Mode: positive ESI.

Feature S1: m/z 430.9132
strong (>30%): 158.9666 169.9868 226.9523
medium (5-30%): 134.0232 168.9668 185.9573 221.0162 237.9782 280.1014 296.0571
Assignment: Reads as salt cluster ion (C6O6F9Na4+). A better scan would help confirm this. Estimated probability 0.93. RT = 15 s

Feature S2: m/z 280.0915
strong (>30%): 221.0194 [C5H11NaO6P+ (loss of C3H9N)]
medium (5-30%): 104.1073 [C5H14NO+ choline] 140.0715 [C7H10NO2+ (loss of CH10NaO4P)] 166.0815 280.0881
weak (<5%): 144.1133 146.9806 162.1132 222.0225 223.0216
Assignment: Likely Glycero-3-phosphocholine, C[N+](C)(C)CCOP(=O)([O-])OCC(O)CO (C8H20NO6P, [M+Na]+). Estimated probability 0.90. RT = 16 s.
Candidates for C8H20NO6P [M+Na]+, with the chance of each: 0.90 Glycero-3-phosphocholine, C[N+](C)(C)CCOP(=O)([O-])OCC(O)CO; 0.10 not listed

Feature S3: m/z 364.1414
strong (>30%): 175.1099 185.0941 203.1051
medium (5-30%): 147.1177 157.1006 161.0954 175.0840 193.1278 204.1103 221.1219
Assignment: Fragments with one fitting formula: 157.1006 C12H13+, 147.1177 C11H15+. RT = 147 s

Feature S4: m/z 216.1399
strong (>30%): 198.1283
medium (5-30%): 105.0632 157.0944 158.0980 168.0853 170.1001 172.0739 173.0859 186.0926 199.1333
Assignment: Losses from the precursor: H2O to 198.1283. Candidate ion formulas, none certain: C14H18NO+, score 0.55. Top candidate: [M+H]+ of C14H17NO. RT = 164 s

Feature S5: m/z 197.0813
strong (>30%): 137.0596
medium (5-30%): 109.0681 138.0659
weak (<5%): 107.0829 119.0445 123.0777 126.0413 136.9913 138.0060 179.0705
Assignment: Losses from the precursor: C2H4O2 to 137.0596. Candidate ion formulas, none certain: C10H13O4+, score 0.35. RT = 165 s

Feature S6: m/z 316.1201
strong (>30%): 135.1164 [C10H15+ (loss of C4H7NO5S)] 163.1116 [C11H15O+ (loss of C3H7NO4S)] 191.1071 [C12H15O2+ (loss of C2H7NO3S)]
medium (5-30%): 105.0724 [C5H13S+] 107.0865 [C8H11+] 109.0985 135.0799 [C9H11O+ (loss of C5H11NO4S)] 136.1203 145.0991 164.1173
Assignment: Best ion formula, uncertain: C14H22NO5S+. Estimated probability 0.67. RT = 172 s

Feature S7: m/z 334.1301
strong (>30%): 135.1181 145.0993 163.1120 [C11H15O+ (loss of C3H9NO5S)] 191.1067 [C12H15O2+ (loss of C2H9NO4S)]
medium (5-30%): 119.0859 [C9H11+] 121.0999 [C9H13+] 135.0841 [C6H15OS+ (loss of C8H9NO5)] 136.1216 137.0611 164.1171
Assignment: Best ion formula, uncertain: C14H24NO6S+. Estimated probability 0.74. RT = 172 s

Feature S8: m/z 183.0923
strong (>30%): 183.0925 [precursor]
medium (5-30%): 115.0539 [C9H7+ (loss of C3H4N2)]
weak (<5%): 96.0435 99.0712 105.0628 109.0635 137.0250 142.0669 163.0424 168.0687
Assignment: Best ion formula, uncertain: C12H11N2+. A better scan would help confirm this. Estimated probability 0.68. RT = 174 s.
Candidates for C12H10N2 [M+H]+, with the chance of each: 0.21 Harman, Cc1nccc2c1[nH]c1ccccc12; 0.79 not listed

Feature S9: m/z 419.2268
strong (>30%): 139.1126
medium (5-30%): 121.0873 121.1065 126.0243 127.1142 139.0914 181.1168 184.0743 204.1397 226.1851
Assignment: Fragments with one fitting formula: 139.1126 C9H15O+. RT = 198 s

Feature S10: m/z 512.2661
strong (>30%): 126.0219 [C2H8NO3S+] 163.1130 208.0652 288.1259 [C13H22NO4S+] 333.2215 351.2240 352.2366
medium (5-30%): 187.1102 [C13H15O+] 305.1743 [C18H25O4+] 369.2424
Assignment: The ion is C26H42NO7S+. Estimated probability 0.99. RT = 204 s

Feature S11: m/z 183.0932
strong (>30%): 183.0912 [precursor]
medium (5-30%): 115.0546 [C9H7+ (loss of C3H4N2)] 142.0657 [C10H8N+ (loss of C2H3N)]
weak (<5%): 109.0669 111.0314 111.0762 116.0586 143.0604 [C9H7N2+ (loss of C3H4)] 168.0722 181.0755
Assignment: Best ion formula, uncertain: C12H11N2+. A better scan would help confirm this. Estimated probability 0.52. RT = 207 s

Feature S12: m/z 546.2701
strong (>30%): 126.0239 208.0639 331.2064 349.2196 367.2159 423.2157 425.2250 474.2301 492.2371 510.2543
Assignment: Losses from the precursor: 3 H2O to 492.2371. RT = 208 s

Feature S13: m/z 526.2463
strong (>30%): 126.0237 321.2195 [C23H29O+] 331.2040 [C24H27O+ (loss of C2H13NO7S)] 347.1986 [C24H27O2+ (loss of C2H13NO6S)] 349.2156 [C24H29O2+ (loss of C2H11NO6S)] 367.2256 [C24H31O3+ (loss of C2H9NO5S)] 474.2239 492.2406 510.2486
medium (5-30%): 208.0646 [C7H14NO4S+]
Assignment: Best ion formula, uncertain: C26H40NO8S+. Estimated probability 0.54. RT = 208 s

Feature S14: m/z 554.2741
strong (>30%): 148.0051 [C4H6NO3S+]
medium (5-30%): 149.0070 184.0742 321.1676 409.2306 411.2379 429.2549 482.2283 500.2545 518.2380
Assignment: Best ion formula, uncertain: C26H45NNaO8S+. Estimated probability 0.83. RT = 213 s

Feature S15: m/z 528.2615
strong (>30%): 126.0208 [C2H8NO3S+] 241.1222 [C16H17O2+] 321.2230 333.2197 [C24H29O+ (loss of C2H13NO7S)] 349.2146 [C24H29O2+ (loss of C2H13NO6S)] 350.2155 351.2309 [C24H31O2+ (loss of C2H11NO6S)] 367.2254 [C24H31O3+ (loss of C2H11NO5S)] 385.2350 [C24H33O4+ (loss of C2H9NO4S)]
medium (5-30%): 208.0626 [C7H14NO4S+]
Assignment: Best ion formula, uncertain: C26H42NO8S+. A better scan would help confirm this. Estimated probability 0.77. RT = 215 s

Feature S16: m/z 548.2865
strong (>30%): 126.0223 [C2H8NO3S+] 148.0043 208.0648 [C7H14NO4S+] 333.2244 349.2156 [C24H29O2+ (loss of C2H17NO7S)] 351.2289 [C24H31O2+ (loss of C2H15NO7S)] 425.2317 [C23H37O5S+ (loss of C3H9NO4)] 492.2441 494.2506
medium (5-30%): 209.1360 [C13H21S+]
Assignment: Best ion formula, uncertain: C26H46NO9S+. Estimated probability 0.54. RT = 218 s

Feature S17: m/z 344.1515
strong (>30%): 163.1478 [C12H19+ (loss of C4H7NO5S)] 191.1464 [C10H23OS+ (loss of C6H3NO4)] 219.1388 [C14H19O2+ (loss of C2H7NO3S)]
medium (5-30%): 107.0888 121.1001 [C9H13+] 135.0824 [C6H15OS+] 149.1015 173.1315 [C13H17+ (loss of C3H9NO5S)] 179.1103 [C8H19O2S+ (loss of C8H7NO3)] 219.1001 [C13H15O3+ (loss of C3H11NO2S)]
Assignment: Best ion formula, uncertain: C16H26NO5S+. Estimated probability 0.76. RT = 222 s

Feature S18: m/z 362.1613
strong (>30%): 149.0954 [C10H13O+] 163.1498 191.1427 [C13H19O+ (loss of C3H9NO5S)] 219.1397 [C11H23O2S+ (loss of C5H5NO4)]
medium (5-30%): 107.0871 121.1025 135.0818 135.1181 136.0858 173.1311 [C13H17+ (loss of C3H11NO6S)]
Assignment: Best ion formula, uncertain: C16H28NO6S+. Estimated probability 0.73. RT = 223 s

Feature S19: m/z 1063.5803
strong (>30%): 335.2308 [C19H31N2O3+] 460.2492 476.2442 478.2607 494.2547 496.2736 512.2639 514.2836 530.2765
medium (5-30%): 461.2530
Assignment: Best ion formula, uncertain: C52H91N2O16S2+. This ion alone may not settle the call. Estimated probability 0.88. RT = 228 s

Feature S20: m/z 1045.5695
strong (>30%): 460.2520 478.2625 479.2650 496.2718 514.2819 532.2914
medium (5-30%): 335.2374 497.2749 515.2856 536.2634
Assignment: Best ion formula, uncertain: C52H89N2O15S2+. This ion alone may not settle the call. Estimated probability 0.66. RT = 231 s

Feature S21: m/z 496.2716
strong (>30%): 126.0231 199.1467 [C15H19+] 208.0638 [C7H14NO4S+] 209.1326 [C16H17+] 213.1640 [C16H21+] 227.1439 [C16H19O+] 319.2400 [C24H31+ (loss of C2H11NO6S)] 335.2365 [C24H31O+ (loss of C2H11NO5S)] 337.2512 [C24H33O+ (loss of C2H9NO5S)] 462.2662
Assignment: C26H42NO6S+; most likely C26H43NO7S as [M+H-H2O]+. No structure assigned. Likely class: Steroids and steroid derivatives. Estimated probability 0.76. RT = 234 s.
Candidates, with the chance of each: 0.10 CC(CCC(=O)NCCS(=O)(=O)O)C1CCC2C3=CCC4CC(O)CCC4(C)C3=CC(O)C21C as [M+H]+ (in silico); 0.09 CC(CCC(=O)NCCS(=O)(=O)O)C1CCC2C3C(O)CC4CC(=O)CCC4(C)C3CC(O)C12C as [M+H-H2O]+; 0.81 not listed

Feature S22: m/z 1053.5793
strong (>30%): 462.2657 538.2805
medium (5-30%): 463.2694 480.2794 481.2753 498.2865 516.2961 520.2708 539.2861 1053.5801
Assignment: The ion is C52H90N2NaO14S2+. RT = 254 s

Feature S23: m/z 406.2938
strong (>30%): 209.1328 [C16H17+ (loss of C8H23NO4)] 227.1424 243.1389 307.2422 [C23H31+ (loss of CH9NO4)] 317.2256 [C24H29+ (loss of H11NO4)] 335.2359 [C24H31O+ (loss of H9NO3)] 353.2472 [C24H33O2+ (loss of 2 H2O + NH3)]
medium (5-30%): 197.1315 [C15H17+] 199.1476 [C15H19+] 253.1608
Assignment: C24H40NO4+; most likely C24H39NO4 as [M+H]+. No structure assigned. Estimated probability 0.72. RT = 257 s.
Candidates, with the chance of each: 0.46 CC(CCC(N)=O)C1CCC2C3C(O)CC4CC(O)CCC4(C)C3CC(=O)C12C as [M+H]+; 0.13 3,12-Diketocholanic acid, CC(CCC(=O)O)C1CCC2C3CCC4CC(=O)CCC4(C)C3CC(=O)C12C as [M+NH4]+; 0.09 CC(CCC(=O)O)C1CCC2C3C(O)CC4CC(N)CCC4(C)C3CC(=O)C12C as [M+H]+; 0.32 not listed

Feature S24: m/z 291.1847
strong (>30%): 291.1850 [precursor]
medium (5-30%): 261.1387 [C18H17N2+ (loss of C2H6)] 262.1408
weak (<5%): 171.0936 173.0726 185.1070 [C12H13N2+ (loss of C8H10)] 247.1236 [C17H15N2+ (loss of C3H8)] 248.1359 263.1514 275.1496
Assignment: Best ion formula, uncertain: C20H23N2+. Estimated probability 0.75. RT = 265 s

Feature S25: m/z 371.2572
strong (>30%): 159.1167 [C12H15+] 185.1333 [C14H17+ (loss of C10H18O3)] 199.1484 [C15H19+ (loss of C9H16O3)] 209.1339 211.1470 [C16H19+ (loss of C8H16O3)] 213.1625 [C16H21+ (loss of C8H14O3)] 227.1435 [C16H19O+ (loss of C8H16O2)] 319.2404 337.2498 354.2791
Assignment: The ion is C24H35O3+. Estimated probability 0.95. RT = 273 s

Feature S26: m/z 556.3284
strong (>30%): 475.3401 [C29H47O5+ (loss of H3NO2S)] 476.3412
medium (5-30%): 184.0737 248.0965 [C10H18NO4S+] 457.3299 [C29H45O4+ (loss of H5NO3S)] 473.3269 477.3458
weak (<5%): 253.1957 458.3293 474.3298
Assignment: [M+H-H2O]+ of C29H51NO8S; a weak lead is CC(CCC(O)C(C)C(=O)NCCS(=O)(=O)O)C1CCC2C3C(O)CC4CC(O)CCC4(C)C3CC(O)C12C or something close to it. A better scan would help confirm this. Estimated probability 0.56. RT = 285 s

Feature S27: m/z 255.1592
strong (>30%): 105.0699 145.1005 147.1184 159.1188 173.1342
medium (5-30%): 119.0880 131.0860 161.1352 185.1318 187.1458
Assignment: Best ion formula, uncertain: C14H23O4+. RT = 290 s

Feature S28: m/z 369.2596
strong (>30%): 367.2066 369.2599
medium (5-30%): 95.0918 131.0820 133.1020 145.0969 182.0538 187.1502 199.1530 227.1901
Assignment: Fragments with one fitting formula: 133.1020 C10H13+. RT = 301 s

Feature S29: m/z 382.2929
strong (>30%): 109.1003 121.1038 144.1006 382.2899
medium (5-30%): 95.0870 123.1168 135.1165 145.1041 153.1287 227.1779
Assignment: Fragments with one fitting formula: 135.1165 C10H15+, 123.1168 C9H15+. RT = 303 s

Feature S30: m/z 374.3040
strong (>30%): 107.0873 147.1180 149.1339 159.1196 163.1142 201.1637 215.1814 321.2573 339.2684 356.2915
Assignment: The ion is C24H40NO2+. A better scan would help confirm this. RT = 306 s

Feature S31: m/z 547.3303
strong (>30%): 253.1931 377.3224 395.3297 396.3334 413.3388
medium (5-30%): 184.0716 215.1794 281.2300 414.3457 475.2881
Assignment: C28H51O8S+; most likely C28H50O8S as [M+H]+. No structure assigned. RT = 308 s

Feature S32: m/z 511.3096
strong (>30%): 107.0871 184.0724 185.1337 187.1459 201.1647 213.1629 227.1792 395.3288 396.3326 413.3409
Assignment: Not annotated. RT = 308 s

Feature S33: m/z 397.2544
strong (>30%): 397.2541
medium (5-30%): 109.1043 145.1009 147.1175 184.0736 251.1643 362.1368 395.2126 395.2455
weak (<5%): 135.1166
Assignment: Fragments with one fitting formula: 147.1175 C11H15+, 145.1009 C11H13+, 135.1166 C10H15+. RT = 311 s

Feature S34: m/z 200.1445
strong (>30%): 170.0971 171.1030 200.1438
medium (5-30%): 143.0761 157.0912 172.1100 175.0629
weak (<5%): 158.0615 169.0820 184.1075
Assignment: Fragments with one fitting formula: 170.0971 C12H12N+. Candidate ion formulas, none certain: C14H18N+, score 0.73. Top candidate: [M+H]+ of C14H17N. RT = 311 s

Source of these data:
Source given for the study: animalia
MS platform: maXis
Preparation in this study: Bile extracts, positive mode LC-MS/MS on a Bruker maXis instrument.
Method: positive mode LC-MS/MS, maXis
Material: bile
Title: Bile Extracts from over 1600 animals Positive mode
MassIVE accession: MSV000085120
